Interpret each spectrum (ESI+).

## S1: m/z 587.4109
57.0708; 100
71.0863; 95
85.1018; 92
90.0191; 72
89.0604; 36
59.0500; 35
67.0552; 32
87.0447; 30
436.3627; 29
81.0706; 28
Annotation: Fragments with one fitting formula: 89.0604 C4H9O2+, 87.0447 C4H7O2+, 85.1018 C6H13+. Possible markers: 89.0604 (polyethylene glycol unit). Collision energy 27.5.

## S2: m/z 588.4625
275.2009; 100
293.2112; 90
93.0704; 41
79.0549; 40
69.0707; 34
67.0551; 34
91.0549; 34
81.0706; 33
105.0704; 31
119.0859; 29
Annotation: Ion formula probably C36H62NO5+. Collision energy 27.5.

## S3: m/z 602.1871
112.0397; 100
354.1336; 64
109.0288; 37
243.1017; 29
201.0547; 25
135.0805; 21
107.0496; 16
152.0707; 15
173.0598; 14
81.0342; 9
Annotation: Tentative formulas, best first: C29H32NO13+ 0.85. Fragments with one fitting formula: 152.0707 C8H10NO2+, 135.0805 C9H11O+, 112.0397 C5H6NO2+, 109.0288 C6H5O2+, 107.0496 C7H7O+. Collision energy 27.5.

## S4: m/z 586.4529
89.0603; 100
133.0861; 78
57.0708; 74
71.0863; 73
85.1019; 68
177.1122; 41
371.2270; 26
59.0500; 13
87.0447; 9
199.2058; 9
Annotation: [M+NH4]+ of C29H60O10; a weak lead is CCCCCCCCCCCOCCOCCOCCOCCOCCOCCOCCOCCOCCO or something close to it. Likely class: Organooxygen compounds. Collision energy 27.5.
Chance of each structure for C29H60O10 [M+NH4]+: CCCCCCCCCCCOCCOCCOCCOCCOCCOCCOCCOCCOCCO, p=0.61; none of these, p=0.39

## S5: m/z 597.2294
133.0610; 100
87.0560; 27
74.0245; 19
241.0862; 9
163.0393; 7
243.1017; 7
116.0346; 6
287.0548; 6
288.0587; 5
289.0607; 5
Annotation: Tentative formulas, best first: C27H37N2O13+ 0.48. Fragments with one fitting formula: 116.0346 C4H6NO3+, 87.0560 C3H7N2O+. Collision energy 27.5.

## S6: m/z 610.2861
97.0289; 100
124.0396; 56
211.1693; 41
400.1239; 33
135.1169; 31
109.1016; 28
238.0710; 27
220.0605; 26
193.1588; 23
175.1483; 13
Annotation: Likely formula C30H43NO12 ([M+H]+, ion C30H44NO12+). Collision energy 27.5.

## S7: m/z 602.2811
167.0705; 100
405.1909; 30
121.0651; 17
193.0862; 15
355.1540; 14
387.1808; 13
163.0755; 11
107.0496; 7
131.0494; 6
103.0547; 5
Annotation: [M+NH4]+ of C28H40O13; a weak lead is COc1cc(CC(CO)C(COC2OC(CO)C(O)C(O)C2O)Cc2cc(OC)c(O)c(OC)c2)cc(OC)c1O or something close to it. Likely class: Lignan glycosides. Collision energy 27.5.
Chance of each structure for C28H40O13 [M+NH4]+: COc1cc(CC(CO)C(COC2OC(CO)C(O)C(O)C2O)Cc2cc(OC)c(O)c(OC)c2)cc(OC)c1O, p=0.23; COCC(Cc1cc(OC)c(O)c(OC)c1)C(COC1OC(CO)C(O)C(O)C1O)Cc1cc(O)c(O)c(OC)c1, p=0.04; COc1cc(CC(CO)C(CO)Cc2cc(OC)c(OC3OC(CO)C(O)C(O)C3O)c(OC)c2)cc(OC)c1O, p=0.03; none of these, p=0.70

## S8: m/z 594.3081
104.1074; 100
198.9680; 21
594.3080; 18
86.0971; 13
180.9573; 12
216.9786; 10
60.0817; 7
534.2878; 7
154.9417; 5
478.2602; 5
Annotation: Fragments with one fitting formula: 104.1074 C5H14NO+, 86.0971 C5H12N+. Possible markers: 104.1074 (choline). Collision energy 27.5.

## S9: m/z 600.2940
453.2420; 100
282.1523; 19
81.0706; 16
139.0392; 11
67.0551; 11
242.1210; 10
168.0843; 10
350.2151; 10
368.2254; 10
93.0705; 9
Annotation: Fragments with one fitting formula: 139.0392 C7H7O3+, 93.0705 C7H9+, 81.0706 C6H9+. Collision energy 27.5.

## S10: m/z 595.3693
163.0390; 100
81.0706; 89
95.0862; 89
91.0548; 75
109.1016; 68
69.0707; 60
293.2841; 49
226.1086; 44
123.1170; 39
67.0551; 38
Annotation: Ion formula probably C29H55O12+. Collision energy 27.5.

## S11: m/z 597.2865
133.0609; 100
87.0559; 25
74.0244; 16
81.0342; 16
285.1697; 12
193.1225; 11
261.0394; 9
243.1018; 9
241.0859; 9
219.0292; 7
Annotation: Tentative formulas, best first: C25H45N2O14+ 0.33. Fragments with one fitting formula: 87.0559 C3H7N2O+, 81.0342 C5H5O+. Collision energy 27.5.

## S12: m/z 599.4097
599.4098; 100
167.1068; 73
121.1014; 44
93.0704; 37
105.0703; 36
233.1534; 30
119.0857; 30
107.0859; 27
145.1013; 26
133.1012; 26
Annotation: Ion formula probably C40H55O4+. Collision energy 27.5.

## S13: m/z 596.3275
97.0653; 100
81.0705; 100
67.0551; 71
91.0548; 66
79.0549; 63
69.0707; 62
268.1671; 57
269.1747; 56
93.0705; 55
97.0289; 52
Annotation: Likely formula C27H46O13 ([M+NH4]+, ion C27H50NO13+). Collision energy 27.5.

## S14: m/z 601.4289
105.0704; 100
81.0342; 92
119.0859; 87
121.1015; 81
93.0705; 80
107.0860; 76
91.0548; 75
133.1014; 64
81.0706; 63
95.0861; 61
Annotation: Fragments with one fitting formula: 121.1015 C9H13+, 119.0859 C9H11+, 107.0860 C8H11+, 105.0704 C8H9+, 93.0705 C7H9+. Collision energy 27.5.

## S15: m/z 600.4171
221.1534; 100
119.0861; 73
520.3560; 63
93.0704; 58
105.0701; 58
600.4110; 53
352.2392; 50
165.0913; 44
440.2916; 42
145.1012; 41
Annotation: Fragments with one fitting formula: 145.1012 C11H13+, 119.0861 C9H11+, 105.0701 C8H9+, 93.0704 C7H9+. Collision energy 27.5.

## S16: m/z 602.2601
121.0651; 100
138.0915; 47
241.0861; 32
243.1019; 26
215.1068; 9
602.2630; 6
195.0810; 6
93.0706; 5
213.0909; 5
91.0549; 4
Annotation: Tentative formulas, best first: C31H40NO11+ 0.77. Fragments with one fitting formula: 138.0915 C8H12NO+, 121.0651 C8H9O+, 93.0706 C7H9+. Collision energy 27.5.

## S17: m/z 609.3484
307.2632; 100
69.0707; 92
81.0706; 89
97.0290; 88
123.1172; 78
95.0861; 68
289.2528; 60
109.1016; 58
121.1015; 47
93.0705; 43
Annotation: Likely formula C29H52O13 ([M+H]+, ion C29H53O13+). Collision energy 27.5.

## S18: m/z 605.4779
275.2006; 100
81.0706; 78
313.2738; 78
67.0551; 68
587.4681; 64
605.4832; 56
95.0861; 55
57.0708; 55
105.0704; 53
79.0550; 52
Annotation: Mass differences fit H2O to 587.4681. Fragments with one fitting formula: 105.0704 C8H9+, 95.0861 C7H11+. Collision energy 27.5.

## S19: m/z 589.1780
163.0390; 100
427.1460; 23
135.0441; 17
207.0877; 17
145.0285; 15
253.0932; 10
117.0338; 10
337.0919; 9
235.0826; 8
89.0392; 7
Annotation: Tentative formulas, best first: C26H29N4O12+ 0.34. Fragments with one fitting formula: 89.0392 C7H5+. Collision energy 27.5.

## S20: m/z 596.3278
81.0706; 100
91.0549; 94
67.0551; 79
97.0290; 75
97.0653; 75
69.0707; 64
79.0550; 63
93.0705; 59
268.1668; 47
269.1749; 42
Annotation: Likely formula C27H46O13 ([M+NH4]+, ion C27H50NO13+). Collision energy 27.5.

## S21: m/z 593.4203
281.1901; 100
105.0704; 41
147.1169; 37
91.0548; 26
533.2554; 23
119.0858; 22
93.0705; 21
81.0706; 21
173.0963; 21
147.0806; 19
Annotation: Tentative formulas, best first: C38H57O5+ 0.68. Fragments with one fitting formula: 147.1169 C11H15+, 119.0858 C9H11+, 105.0704 C8H9+, 93.0705 C7H9+, 91.0548 C7H7+. Possible markers: 91.0548 (benzyl or tropylium). Collision energy 27.5.

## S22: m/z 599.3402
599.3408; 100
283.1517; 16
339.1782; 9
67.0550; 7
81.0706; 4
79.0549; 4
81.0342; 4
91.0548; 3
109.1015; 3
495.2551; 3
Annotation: Ion formula probably C29H52NaO11+. Collision energy 27.5.

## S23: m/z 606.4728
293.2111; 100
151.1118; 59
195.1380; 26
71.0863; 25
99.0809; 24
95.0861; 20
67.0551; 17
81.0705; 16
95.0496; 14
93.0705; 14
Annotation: Likely formula C36H60O6 ([M+NH4]+, ion C36H64NO6+). Collision energy 27.5.

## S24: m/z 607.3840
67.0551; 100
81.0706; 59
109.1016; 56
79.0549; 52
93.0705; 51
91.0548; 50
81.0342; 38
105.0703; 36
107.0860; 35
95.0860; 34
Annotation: Ion formula probably C34H55O9+. Collision energy 27.5.

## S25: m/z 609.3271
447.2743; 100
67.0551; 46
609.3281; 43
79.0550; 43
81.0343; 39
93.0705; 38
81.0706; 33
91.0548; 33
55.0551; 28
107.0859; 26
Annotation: Ion formula probably C32H49O11+. Collision energy 27.5.

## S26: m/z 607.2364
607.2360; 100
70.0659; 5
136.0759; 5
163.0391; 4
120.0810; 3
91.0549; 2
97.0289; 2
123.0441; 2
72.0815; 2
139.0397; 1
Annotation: Fragments with one fitting formula: 136.0759 C8H10NO+, 123.0441 C7H7O2+, 120.0810 C8H10N+, 97.0289 C5H5O2+, 91.0549 C7H7+. Possible markers: 136.0759 (tyrosine immonium), 120.0810 (phenylalanine immonium), 91.0549 (benzyl or tropylium). Collision energy 27.5.

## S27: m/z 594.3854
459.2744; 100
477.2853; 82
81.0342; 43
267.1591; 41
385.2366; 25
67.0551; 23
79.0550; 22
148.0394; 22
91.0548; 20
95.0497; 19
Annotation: Fragments with one fitting formula: 95.0497 C6H7O+, 91.0548 C7H7+. Possible markers: 91.0548 (benzyl or tropylium). Collision energy 27.5.

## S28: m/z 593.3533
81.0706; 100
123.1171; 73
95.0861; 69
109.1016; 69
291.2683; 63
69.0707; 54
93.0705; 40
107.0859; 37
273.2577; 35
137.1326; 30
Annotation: Ion formula probably C29H53O12+. Collision energy 27.5.

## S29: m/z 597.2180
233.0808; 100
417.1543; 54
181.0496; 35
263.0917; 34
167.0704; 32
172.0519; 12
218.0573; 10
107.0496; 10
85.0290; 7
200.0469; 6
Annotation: [M+H]+ of C28H36O14; a weak lead is COc1cc(C(=O)C2COC(c3cc(OC)c(OC4OC(CO)C(O)C(O)C4O)c(OC)c3)C2CO)cc(OC)c1O or something close to it. Likely class: Lignan glycosides. Collision energy 27.5.

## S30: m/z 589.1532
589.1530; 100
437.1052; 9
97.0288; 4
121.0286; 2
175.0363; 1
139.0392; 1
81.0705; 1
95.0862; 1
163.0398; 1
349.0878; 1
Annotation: Ion formula probably C26H30NaO14+. Collision energy 27.5.

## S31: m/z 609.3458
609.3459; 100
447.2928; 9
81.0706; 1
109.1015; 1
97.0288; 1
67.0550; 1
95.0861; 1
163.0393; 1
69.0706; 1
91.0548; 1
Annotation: Tentative formulas, best first: C33H53O8S+ 0.69. Top candidate: [M+H]+ of C33H52O8S. Mass differences fit C6H10O5 to 447.2928. Fragments with one fitting formula: 109.1015 C8H13+, 97.0288 C5H5O2+, 95.0861 C7H11+, 91.0548 C7H7+. Collision energy 27.5.

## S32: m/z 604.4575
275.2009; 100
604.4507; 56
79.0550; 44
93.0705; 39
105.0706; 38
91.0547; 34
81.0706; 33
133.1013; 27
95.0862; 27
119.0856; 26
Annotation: Fragments with one fitting formula: 133.1013 C10H13+, 95.0862 C7H11+, 93.0705 C7H9+, 91.0547 C7H7+, 81.0706 C6H9+. Possible markers: 91.0547 (benzyl or tropylium). Collision energy 27.5.

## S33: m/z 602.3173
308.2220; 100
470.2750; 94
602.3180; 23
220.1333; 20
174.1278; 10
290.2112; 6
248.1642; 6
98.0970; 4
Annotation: Tentative formulas, best first: C29H48NO12+ 0.82. Mass differences fit C5H8O4 to 470.2750. Fragments with one fitting formula: 174.1278 C12H16N+. Collision energy 27.5.

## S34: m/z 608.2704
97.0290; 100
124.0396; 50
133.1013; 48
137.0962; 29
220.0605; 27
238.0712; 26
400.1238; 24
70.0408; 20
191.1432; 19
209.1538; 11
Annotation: Ion formula probably C30H42NO12+. Collision energy 27.5.

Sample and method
Organism listed for the study: Coffea arabica
Mass spectrometer: Q Exactive
Dataset: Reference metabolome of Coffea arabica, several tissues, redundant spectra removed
